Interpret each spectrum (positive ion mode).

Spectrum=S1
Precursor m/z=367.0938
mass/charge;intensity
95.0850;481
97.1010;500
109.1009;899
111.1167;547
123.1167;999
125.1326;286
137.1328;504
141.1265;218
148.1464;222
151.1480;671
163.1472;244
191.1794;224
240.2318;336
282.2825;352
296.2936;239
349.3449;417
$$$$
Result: Small ions: 163.1472 C12H19+, 151.1480 C11H19+, 137.1328 C10H17+, 125.1326 C9H17+, 123.1167 C9H15+, 111.1167 C8H15+, 109.1009 C8H13+, 97.1010 C7H13+, 95.0850 C7H11+. Candidate ion formulas, none certain: C17H20O7P+ 0.39. Elutes at 1787 s.

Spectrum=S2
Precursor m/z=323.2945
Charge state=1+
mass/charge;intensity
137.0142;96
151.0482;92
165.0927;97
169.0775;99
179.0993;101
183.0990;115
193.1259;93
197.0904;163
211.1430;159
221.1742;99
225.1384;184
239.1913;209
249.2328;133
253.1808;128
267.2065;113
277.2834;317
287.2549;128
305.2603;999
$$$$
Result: Ion formula C21H39O2+; adduct and structure open. This scan alone may not settle the call. Some main peaks are unassigned, so the spectrum may be mixed. Elutes at 1740 s.

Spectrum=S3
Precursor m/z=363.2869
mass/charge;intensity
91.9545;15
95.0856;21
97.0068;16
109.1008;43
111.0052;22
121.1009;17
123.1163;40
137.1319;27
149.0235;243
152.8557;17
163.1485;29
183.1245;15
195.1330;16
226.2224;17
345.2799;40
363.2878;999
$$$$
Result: Best ion formula, uncertain: C21H40NaO3+. Another ion of the same compound would help confirm this. Elutes at 1602 s.

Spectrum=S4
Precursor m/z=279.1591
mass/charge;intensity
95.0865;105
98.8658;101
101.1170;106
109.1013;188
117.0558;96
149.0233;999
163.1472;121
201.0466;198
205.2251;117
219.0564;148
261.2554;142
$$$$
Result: Likely formula C16H22O4 ([M+H]+, ion C16H23O4+). This scan alone may not settle the call. Elutes at 1701 s.
Peak formulas, by exact mass: 163.1472 C12H19+; 149.0233 C8H5O3+; 109.1013 C8H13+; 95.0865 C7H11+
Structure candidates for C16H22O4 [M+H]+, most likely first: Dibutyl phthalate, CCCCOC(=O)c1ccccc1C(=O)OCCCC 31%; Diisobutyl phthalate, CC(C)COC(=O)c1ccccc1C(=O)OCC(C)C 5%; Octyl hydrogen phthalate, CCCCCCCCOC(=O)c1ccccc1C(=O)O 4%; something else 60%

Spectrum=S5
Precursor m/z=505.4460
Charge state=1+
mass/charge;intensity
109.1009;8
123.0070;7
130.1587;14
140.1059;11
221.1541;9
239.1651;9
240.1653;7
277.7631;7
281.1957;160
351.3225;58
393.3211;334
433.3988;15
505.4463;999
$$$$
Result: Candidate ion formulas, none certain: C29H61O6+ 0.77. The first would be C29H60O6 as [M+H]+. If C29H61O6+: fragments: 393.3211 C21H45O6+, 281.1957 C13H29O6+. Elutes at 1754 s.

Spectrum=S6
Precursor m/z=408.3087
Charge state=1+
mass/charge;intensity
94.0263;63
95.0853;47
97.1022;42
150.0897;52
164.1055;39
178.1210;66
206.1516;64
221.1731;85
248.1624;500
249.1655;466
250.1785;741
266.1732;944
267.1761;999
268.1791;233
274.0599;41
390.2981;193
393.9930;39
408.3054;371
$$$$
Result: Best ion formula, uncertain: C24H42NO4+. This scan alone may not settle the call. Elutes at 1619 s.

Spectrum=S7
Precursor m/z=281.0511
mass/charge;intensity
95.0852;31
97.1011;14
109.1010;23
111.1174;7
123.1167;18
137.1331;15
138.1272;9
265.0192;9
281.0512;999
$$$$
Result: Unknown. Elutes at 1711 s.

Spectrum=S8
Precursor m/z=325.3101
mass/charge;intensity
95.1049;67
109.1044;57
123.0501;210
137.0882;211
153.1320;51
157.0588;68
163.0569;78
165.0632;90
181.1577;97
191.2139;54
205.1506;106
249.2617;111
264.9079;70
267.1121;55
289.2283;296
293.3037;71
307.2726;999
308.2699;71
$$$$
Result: Ion formula C21H41O2+; adduct and structure open. This scan alone may not settle the call. Some main peaks are unassigned, so the spectrum may be mixed. Elutes at 1658 s.

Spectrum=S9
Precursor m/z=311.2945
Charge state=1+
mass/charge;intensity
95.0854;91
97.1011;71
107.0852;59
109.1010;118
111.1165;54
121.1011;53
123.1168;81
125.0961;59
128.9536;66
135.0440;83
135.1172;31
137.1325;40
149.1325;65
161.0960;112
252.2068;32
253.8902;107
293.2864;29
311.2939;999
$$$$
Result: Likely formula C20H38O2 ([M+H]+, ion C20H39O2+). Elutes at 1683 s.
Peak formulas, by exact mass: 311.2939 C20H39O2+ precursor; 149.1325 C11H17+; 137.1325 C10H17+; 135.1172 C10H15+; 125.0961 C8H13O+; 123.1168 C9H15+; 121.1011 C9H13+; 111.1165 C8H15+; 109.1010 C8H13+; 107.0852 C8H11+; 97.1011 C7H13+; 95.0854 C7H11+

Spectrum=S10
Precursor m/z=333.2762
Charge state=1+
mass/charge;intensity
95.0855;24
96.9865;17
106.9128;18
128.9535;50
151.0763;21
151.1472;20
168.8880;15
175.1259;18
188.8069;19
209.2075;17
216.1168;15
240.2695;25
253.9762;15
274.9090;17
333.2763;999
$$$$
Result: Best ion formula, uncertain: C20H38NaO2+. Another ion of the same compound would help confirm this. Elutes at 1699 s.

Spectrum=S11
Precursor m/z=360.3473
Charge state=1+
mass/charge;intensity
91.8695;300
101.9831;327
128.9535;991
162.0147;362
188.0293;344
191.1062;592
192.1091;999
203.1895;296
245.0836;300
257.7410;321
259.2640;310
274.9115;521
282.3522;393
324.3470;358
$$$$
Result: Best ion formula, uncertain: C21H46NO3+. This scan alone may not settle the call. Elutes at 1828 s.

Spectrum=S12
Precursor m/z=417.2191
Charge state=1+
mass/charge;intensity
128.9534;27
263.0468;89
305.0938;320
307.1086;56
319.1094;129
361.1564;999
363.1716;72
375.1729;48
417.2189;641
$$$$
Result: Neutral losses: C4H8 to 361.1564. Candidate ion formulas, none certain: C24H34O4P+ 0.40. Elutes at 1781 s.

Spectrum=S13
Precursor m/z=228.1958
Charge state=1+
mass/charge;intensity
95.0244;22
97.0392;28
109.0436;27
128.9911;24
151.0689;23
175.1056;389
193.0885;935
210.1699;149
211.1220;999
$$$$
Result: Best ion formula, uncertain: C13H26NO2+. This scan alone may not settle the call. Some main peaks are unassigned, so the spectrum may be mixed. Elutes at 1714 s.

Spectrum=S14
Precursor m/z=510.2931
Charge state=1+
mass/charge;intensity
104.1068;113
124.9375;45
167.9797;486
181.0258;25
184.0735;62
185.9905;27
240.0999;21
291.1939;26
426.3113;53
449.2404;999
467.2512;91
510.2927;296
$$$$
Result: Small ions: 104.1068 C5H14NO+. Candidate ion formulas, none certain: C27H41N3NaO5+ 0.09. Elutes at 1656 s.

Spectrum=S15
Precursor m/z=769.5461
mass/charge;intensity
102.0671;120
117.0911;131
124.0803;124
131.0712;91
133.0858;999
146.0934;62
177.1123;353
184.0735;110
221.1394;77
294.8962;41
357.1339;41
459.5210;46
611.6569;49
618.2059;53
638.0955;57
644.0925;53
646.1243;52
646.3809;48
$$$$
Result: Small ions: 133.0858 C6H13O3+, 117.0911 C6H13O2+. Often a marker: 133.0858 (polyethylene glycol unit); isomers are possible. Elutes at 1592 s.

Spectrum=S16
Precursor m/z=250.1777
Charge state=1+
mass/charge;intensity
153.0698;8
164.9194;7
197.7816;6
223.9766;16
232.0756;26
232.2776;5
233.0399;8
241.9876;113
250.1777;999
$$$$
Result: Ion formula C13H25NNaO2+; adduct and structure open. Another ion of the same compound would help confirm this. Elutes at 1629 s.

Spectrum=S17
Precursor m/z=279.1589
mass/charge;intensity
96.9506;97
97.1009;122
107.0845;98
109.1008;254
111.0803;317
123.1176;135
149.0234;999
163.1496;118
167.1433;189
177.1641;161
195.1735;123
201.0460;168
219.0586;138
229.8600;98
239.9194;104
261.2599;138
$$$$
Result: Likely formula C16H22O4 ([M+H]+, ion C16H23O4+). Class: Benzene and substituted derivatives. Elutes at 1638 s.
Peak formulas, by exact mass: 195.1735 C13H23O+ (loss of C3O3); 177.1641 C13H21+; 167.1433 C11H19O+; 149.0234 C8H5O3+; 123.1176 C9H15+; 111.0803 C7H11O+; 109.1008 C8H13+; 107.0845 C8H11+; 97.1009 C7H13+
Structure candidates for C16H22O4 [M+H]+, most likely first: Dibutyl phthalate, CCCCOC(=O)c1ccccc1C(=O)OCCCC 13%; Octyl hydrogen phthalate, CCCCCCCCOC(=O)c1ccccc1C(=O)O 3%; something else 84%

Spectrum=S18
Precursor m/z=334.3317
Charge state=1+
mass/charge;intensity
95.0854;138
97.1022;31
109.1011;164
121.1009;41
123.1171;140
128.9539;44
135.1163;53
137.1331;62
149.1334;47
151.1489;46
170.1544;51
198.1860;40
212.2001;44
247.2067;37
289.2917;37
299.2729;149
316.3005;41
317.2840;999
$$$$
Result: Best ion formula, uncertain: C19H44NO3+. Another ion of the same compound would help confirm this. Elutes at 1756 s.

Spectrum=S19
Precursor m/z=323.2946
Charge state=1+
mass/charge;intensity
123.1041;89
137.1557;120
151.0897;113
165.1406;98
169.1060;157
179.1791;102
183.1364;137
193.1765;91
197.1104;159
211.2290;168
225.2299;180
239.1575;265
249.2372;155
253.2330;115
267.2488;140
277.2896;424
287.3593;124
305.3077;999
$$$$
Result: Ion formula C21H39O2+; adduct and structure open. This scan alone may not settle the call. Some main peaks are unassigned, so the spectrum may be mixed. Elutes at 1680 s.

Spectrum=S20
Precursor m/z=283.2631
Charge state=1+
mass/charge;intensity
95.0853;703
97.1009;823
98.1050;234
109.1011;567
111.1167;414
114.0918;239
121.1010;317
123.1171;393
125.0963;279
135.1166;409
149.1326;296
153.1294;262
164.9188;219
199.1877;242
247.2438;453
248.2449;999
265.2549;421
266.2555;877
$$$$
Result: Ion formula C18H35O2+; adduct and structure open. This scan alone may not settle the call. Elutes at 1609 s.

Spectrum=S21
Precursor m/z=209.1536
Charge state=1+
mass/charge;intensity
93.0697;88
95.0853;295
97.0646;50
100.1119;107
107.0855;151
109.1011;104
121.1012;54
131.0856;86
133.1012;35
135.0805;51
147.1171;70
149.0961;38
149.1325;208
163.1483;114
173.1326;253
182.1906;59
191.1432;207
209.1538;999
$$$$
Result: Likely formula C13H20O2 ([M+H]+, ion C13H21O2+). Elutes at 1727 s.
Peak formulas, by exact mass: 209.1538 C13H21O2+ precursor; 191.1432 C13H19O+ (loss of H2O); 173.1326 C13H17+ (loss of 2 H2O); 163.1483 C12H19+ (loss of CH2O2); 149.1325 C11H17+ (loss of C2H4O2); 149.0961 C10H13O+ (loss of C3H8O); 147.1171 C11H15+ (loss of C2H6O2); 135.0805 C9H11O+ (loss of C4H10O); 133.1012 C10H13+ (loss of C3H8O2); 131.0856 C10H11+ (loss of C3H10O2); 121.1012 C9H13+ (loss of C4H8O2); 109.1011 C8H13+; 107.0855 C8H11+; 97.0646 C6H9O+; 95.0853 C7H11+; 93.0697 C7H9+

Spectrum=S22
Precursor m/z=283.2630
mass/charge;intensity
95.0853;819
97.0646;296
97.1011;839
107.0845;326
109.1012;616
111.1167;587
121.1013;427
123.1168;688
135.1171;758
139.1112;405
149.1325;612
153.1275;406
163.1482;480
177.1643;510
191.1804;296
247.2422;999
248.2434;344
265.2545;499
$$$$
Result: Likely formula C18H34O2 ([M+H]+, ion C18H35O2+). Elutes at 1735 s.
Peak formulas, by exact mass: 247.2422 C18H31+ (loss of 2 H2O); 153.1275 C10H17O+; 149.1325 C11H17+; 139.1112 C9H15O+; 135.1171 C10H15+; 123.1168 C9H15+; 121.1013 C9H13+; 111.1167 C8H15+; 109.1012 C8H13+; 107.0845 C8H11+; 97.1011 C7H13+; 97.0646 C6H9O+; 95.0853 C7H11+

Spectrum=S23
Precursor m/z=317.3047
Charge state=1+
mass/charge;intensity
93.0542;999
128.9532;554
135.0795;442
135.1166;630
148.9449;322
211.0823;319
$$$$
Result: A weak lead: MG O-16:0, C19H40O3, [M+H]+. Elutes at 1749 s.

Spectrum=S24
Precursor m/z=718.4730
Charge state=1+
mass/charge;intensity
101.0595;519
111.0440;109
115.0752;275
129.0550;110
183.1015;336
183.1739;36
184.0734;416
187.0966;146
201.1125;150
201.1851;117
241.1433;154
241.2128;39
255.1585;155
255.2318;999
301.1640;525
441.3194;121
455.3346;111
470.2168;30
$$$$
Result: Candidate ion formulas, none certain: C37H68NO12+ 0.63. If C37H68NO12+: fragments: 455.3346 C26H47O6+, 441.3194 C25H45O6+, 301.1640 C15H25O6+, 255.2318 C16H31O2+, 255.1585 C14H23O4+, 241.1433 C13H21O4+, 201.1851 C12H25O2+, 201.1125 C10H17O4+, 187.0966 C9H15O4+, 183.1015 C10H15O3+, 129.0550 C6H9O3+, 115.0752 C6H11O2+, 111.0440 C6H7O2+, 101.0595 C5H9O2+. Elutes at 1596 s.

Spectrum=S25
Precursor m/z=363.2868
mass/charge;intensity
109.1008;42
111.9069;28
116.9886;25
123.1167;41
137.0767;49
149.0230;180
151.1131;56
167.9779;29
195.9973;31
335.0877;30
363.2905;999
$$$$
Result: Small ions: 123.1167 C9H15+, 109.1008 C8H13+. Elutes at 1825 s.

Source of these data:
Sample origin: Homo sapiens
Mass spectrometer: LTQ Orbitrap Velos
Method: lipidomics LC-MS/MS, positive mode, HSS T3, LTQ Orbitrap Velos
Material: primary lung fibroblasts
Time: 48 h
Treatment: mock infection (no virus)
Study: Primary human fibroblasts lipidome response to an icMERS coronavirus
